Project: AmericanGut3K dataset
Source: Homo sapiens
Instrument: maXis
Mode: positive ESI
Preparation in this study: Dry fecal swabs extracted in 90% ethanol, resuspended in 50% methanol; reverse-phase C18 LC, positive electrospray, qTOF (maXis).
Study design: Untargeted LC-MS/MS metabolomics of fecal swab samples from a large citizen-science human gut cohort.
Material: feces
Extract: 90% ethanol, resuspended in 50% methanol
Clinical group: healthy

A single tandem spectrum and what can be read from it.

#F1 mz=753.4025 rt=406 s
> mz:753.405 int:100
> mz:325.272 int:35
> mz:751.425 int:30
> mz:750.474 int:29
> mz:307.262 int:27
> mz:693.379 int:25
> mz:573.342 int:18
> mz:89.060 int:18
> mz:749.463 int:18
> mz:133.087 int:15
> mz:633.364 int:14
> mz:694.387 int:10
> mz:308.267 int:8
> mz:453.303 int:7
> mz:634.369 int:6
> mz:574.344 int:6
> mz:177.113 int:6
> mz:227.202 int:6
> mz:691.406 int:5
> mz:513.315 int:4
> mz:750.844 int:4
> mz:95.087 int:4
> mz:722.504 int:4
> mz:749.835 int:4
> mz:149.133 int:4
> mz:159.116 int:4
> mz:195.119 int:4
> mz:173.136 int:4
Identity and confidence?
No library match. Formula: undetermined. Precursor loses C2H4O2 to 693.379. Small ions: 159.116 C12H15+, 89.060 C4H9O2+.
